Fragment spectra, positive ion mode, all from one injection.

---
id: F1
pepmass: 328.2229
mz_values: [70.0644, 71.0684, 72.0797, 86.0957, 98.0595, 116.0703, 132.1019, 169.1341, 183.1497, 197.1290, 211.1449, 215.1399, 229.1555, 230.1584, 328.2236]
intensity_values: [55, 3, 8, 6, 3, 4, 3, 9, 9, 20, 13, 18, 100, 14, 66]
assignment: ["C4H8N+", null, null, "C5H12N+", null, "C5H10NO2+", null, "C9H17N2O+ (C7H13NO3 lost)", null, "C10H17N2O2+ (C6H13NO2 lost)", "C11H19N2O2+ (C5H11NO2 lost)", "C10H19N2O3+ (C6H11NO lost)", null, null, "precursor"]
Assignment: Tentatively Diprotin B, CC(C)CC(NC(=O)C1CCCN1C(=O)C(N)C(C)C)C(=O)O or a related isomer (C16H29N3O4, [M+H]+). Likely class: Carboxylic acids and derivatives. Eluted at 2.4 min.
Chance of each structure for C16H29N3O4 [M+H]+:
Diprotin B, CC(C)CC(NC(=O)C1CCCN1C(=O)C(N)C(C)C)C(=O)O: 30%
CCC(C)C(NC(=O)C1CCCN1C(=O)C(N)C(C)C)C(=O)O: 11%
not listed: 59%

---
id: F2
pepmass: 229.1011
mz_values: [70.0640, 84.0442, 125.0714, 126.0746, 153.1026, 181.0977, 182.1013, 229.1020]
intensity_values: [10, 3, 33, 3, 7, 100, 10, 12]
assignment: [null, null, "C6H9N2O+ (C4H8OS lost)", null, "C8H13N2O+ (C2H4OS lost)", "C9H13N2O2+ (CH4S lost)", null, "precursor"]
Assignment: Tentatively cyclo(methionylpropyl), CSCCC1NC(=O)C2CCCN2C1=O or a related isomer (C10H16N2O2S, [M+H]+). Eluted at 2.4 min.
Chance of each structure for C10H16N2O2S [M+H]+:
cyclo(methionylpropyl), CSCCC1NC(=O)C2CCCN2C1=O: 60%
not listed: 40%

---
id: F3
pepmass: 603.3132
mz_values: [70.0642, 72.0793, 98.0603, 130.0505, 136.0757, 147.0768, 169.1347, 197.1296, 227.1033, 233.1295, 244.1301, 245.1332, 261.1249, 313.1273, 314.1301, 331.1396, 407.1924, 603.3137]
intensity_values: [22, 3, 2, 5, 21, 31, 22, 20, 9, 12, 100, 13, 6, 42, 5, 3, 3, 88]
assignment: [null, null, null, "C5H8NO3+", "C8H10NO+", "C5H11N2O3+", "C9H17N2O+", "C10H17N2O2+", null, "C13H17N2O2+", "C10H18N3O4+", null, "C14H17N2O3+", null, null, null, null, "precursor"]
Assignment: Tentatively CC(C)C(N)C(=O)N1CCCC1C(=O)NC(Cc1ccc(O)cc1)C(=O)N1CCCC1C(=O)NC(CCC(N)=O)C(=O)O or a related isomer (C29H42N6O8, [M+H]+). Likely class: Polypeptides. Eluted at 2.5 min.
Chance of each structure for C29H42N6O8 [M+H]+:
CC(C)C(N)C(=O)N1CCCC1C(=O)NC(Cc1ccc(O)cc1)C(=O)N1CCCC1C(=O)NC(CCC(N)=O)C(=O)O: 54%
not listed: 46%

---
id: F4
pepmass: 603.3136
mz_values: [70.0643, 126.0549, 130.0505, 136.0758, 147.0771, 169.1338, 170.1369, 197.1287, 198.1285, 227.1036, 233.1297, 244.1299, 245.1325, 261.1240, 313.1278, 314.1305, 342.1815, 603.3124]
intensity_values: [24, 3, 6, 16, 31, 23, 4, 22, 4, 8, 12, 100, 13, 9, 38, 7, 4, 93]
assignment: ["C4H8N+", null, "C5H8NO3+", "C8H10NO+", "C5H11N2O3+", "C9H17N2O+", null, "C10H17N2O2+", "C14H16N+", null, "C13H17N2O2+", "C10H18N3O4+", null, "C14H17N2O3+", "C15H21O7+", null, null, "precursor"]
Assignment: Tentatively CC(C)C(N)C(=O)N1CCCC1C(=O)NC(Cc1ccc(O)cc1)C(=O)N1CCCC1C(=O)NC(CCC(N)=O)C(=O)O or a related isomer (C29H42N6O8, [M+H]+). Likely class: Polypeptides. Eluted at 2.5 min.
Chance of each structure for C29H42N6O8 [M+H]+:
CC(C)C(N)C(=O)N1CCCC1C(=O)NC(Cc1ccc(O)cc1)C(=O)N1CCCC1C(=O)NC(CCC(N)=O)C(=O)O: 54%
not listed: 46%

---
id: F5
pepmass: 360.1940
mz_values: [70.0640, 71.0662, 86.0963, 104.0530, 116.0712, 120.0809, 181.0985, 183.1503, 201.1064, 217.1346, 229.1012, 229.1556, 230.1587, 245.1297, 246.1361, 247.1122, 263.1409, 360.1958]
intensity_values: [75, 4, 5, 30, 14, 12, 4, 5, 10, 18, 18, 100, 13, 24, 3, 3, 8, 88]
assignment: [null, null, "C5H12N+", "C4H10NS+", "C5H10NO2+", null, "C9H13N2O2+ (C7H17NO2S lost)", null, "C9H17N2OS+ (C7H13NO3 lost)", "C13H17N2O+ (C3H13NO3S lost)", "C10H17N2O2S+ (C6H13NO2 lost)", null, null, "C14H17N2O2+ (C2H13NO2S lost)", null, null, null, "precursor"]
Assignment: Likely formula C16H29N3O4S ([M+H]+, ion C16H30N3O4S+). Eluted at 2.5 min.
Chance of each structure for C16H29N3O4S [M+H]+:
Met-Pro-Ile, CCC(C)C(NC(=O)C1CCCN1C(=O)C(N)CCSC)C(=O)O: 19%
Met-Pro-Leu, CSCCC(N)C(=O)N1CCCC1C(=O)NC(CC(C)C)C(=O)O: 8%
Met-Ile-Pro, CCC(C)C(NC(=O)C(N)CCSC)C(=O)N1CCCC1C(=O)O: 7%
Met-Leu-Pro, CSCCC(N)C(=O)NC(CC(C)C)C(=O)N1CCCC1C(=O)O: 3%
not listed: 63%

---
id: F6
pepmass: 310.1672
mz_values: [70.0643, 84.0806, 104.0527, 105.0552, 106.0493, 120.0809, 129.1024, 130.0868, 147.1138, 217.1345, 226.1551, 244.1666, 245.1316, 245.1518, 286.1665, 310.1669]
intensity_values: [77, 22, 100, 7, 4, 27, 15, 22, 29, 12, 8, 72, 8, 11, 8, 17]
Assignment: Small ions: 130.0868 C6H12NO2+, 129.1024 C6H13N2O+, 84.0806 C5H10N+. Often a marker: 84.0806 (lysine or pipecolate immonium); isomers are possible. No formula scored well. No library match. Eluted at 2.5 min.

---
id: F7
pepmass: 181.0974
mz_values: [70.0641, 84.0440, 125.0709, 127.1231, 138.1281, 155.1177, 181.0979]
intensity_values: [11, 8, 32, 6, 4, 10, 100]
assignment: [null, "C4H6NO+ (C5H7NO lost)", "C6H9N2O+ (C3H4O lost)", null, null, null, "precursor"]
Assignment: Composition C9H13N2O2+; not identified further. A better scan would help confirm this. Eluted at 2.5 min.

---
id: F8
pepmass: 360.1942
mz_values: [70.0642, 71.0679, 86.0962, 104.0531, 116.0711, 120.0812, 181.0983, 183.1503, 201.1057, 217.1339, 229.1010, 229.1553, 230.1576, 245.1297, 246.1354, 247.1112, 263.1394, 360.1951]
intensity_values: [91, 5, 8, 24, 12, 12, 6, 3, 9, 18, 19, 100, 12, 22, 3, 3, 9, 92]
assignment: [null, null, "C5H12N+", "C4H10NS+", "C5H10NO2+", null, "C9H13N2O2+ (C7H17NO2S lost)", null, "C9H17N2OS+ (C7H13NO3 lost)", "C13H17N2O+ (C3H13NO3S lost)", "C10H17N2O2S+ (C6H13NO2 lost)", null, null, "C14H17N2O2+ (C2H13NO2S lost)", null, null, "C14H19N2O3+ (C2H11NOS lost)", "precursor"]
Assignment: Likely formula C16H29N3O4S ([M+H]+, ion C16H30N3O4S+). Eluted at 2.5 min.
Chance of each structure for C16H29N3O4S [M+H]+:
Met-Pro-Leu, CSCCC(N)C(=O)N1CCCC1C(=O)NC(CC(C)C)C(=O)O: 20%
Met-Pro-Ile, CCC(C)C(NC(=O)C1CCCN1C(=O)C(N)CCSC)C(=O)O: 17%
not listed: 63%

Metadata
Species: Burkholderia
MS platform: impact
Preparation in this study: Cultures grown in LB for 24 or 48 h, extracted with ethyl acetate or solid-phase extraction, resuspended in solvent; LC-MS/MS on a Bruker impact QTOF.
Medium: LB
Time: 24 h
Extract: solid-phase extraction
Strain: Burkholderia thailandensis E264
Data set: Burkholderia trimethoprim LB
